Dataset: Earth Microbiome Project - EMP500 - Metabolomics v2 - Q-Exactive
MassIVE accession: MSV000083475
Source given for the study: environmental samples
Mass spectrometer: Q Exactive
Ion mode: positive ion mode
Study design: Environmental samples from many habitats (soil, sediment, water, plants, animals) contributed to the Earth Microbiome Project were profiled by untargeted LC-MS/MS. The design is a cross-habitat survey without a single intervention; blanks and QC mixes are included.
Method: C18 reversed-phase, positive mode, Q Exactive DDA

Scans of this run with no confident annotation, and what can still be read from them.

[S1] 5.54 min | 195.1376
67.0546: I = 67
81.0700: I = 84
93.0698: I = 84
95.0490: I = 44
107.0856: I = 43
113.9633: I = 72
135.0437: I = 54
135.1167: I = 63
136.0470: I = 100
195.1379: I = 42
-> Composition C12H19O2+; not identified further.
Peak assignments: 67.0546: C5H7+ loss of C7H12O2; 81.0700: C6H9+ loss of C6H10O2; 93.0698: C7H9+ loss of C5H10O2; 95.0490: C6H7O+ loss of C6H12O; 107.0856: C8H11+ loss of C4H8O2; 135.1167: C10H15+ loss of C2H4O2; 195.1379: precursor

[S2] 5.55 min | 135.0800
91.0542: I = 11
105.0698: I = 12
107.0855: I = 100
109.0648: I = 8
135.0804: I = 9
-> C9H11O+; most likely C9H10O as [M+H]+. No structure assigned. Likely class: Benzene and substituted derivatives.
Chance of each structure for C9H10O [M+H]+: 3,4-Dimethylbenzaldehyde, Cc1ccc(C=O)cc1C 0.15; 2,4-Dimethylbenzaldehyde, Cc1ccc(C=O)c(C)c1 0.07; 3,5-Dimethylbenzaldehyde, Cc1cc(C)cc(C=O)c1 0.04; none of these 0.74
Peak assignments: 91.0542: C7H7+ loss of C2H4O; 105.0698: C8H9+ loss of CH2O; 107.0855: C8H11+ loss of CO; 109.0648: C7H9O+ loss of C2H2; 135.0804: precursor

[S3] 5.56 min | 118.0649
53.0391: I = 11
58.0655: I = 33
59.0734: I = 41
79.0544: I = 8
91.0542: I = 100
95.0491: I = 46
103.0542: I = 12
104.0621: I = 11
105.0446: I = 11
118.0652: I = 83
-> Composition C8H8N+; not identified further.

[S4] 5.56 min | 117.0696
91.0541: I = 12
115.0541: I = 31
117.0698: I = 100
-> Composition C9H9+; not identified further.

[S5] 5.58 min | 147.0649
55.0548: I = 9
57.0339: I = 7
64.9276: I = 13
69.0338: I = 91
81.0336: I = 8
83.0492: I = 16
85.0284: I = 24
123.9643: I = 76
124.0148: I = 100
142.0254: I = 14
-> Composition C6H11O4+; not identified further. Some main peaks are unassigned, so the spectrum may be mixed.

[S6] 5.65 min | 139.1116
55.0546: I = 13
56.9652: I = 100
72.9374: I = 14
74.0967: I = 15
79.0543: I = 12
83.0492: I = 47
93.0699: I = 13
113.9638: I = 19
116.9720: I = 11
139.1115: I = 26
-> C9H15O+; most likely C9H14O as [M+H]+. No structure assigned. Some main peaks are unassigned, so the spectrum may be mixed.

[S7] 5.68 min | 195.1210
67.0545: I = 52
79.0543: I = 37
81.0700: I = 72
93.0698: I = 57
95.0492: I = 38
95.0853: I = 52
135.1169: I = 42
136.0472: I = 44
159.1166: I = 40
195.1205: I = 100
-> Losses from the precursor: C3H9N to 136.0472. Low-mass fragments fit 135.1169 C10H15+, 95.0853 C7H11+, 93.0698 C7H9+, 81.0700 C6H9+, 79.0543 C6H7+, 67.0545 C5H7+. Formula: undetermined. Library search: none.

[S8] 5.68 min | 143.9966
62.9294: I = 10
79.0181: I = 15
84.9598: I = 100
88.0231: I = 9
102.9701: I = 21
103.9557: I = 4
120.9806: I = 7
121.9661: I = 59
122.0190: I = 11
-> Reads as inorganic or metal-containing ion.
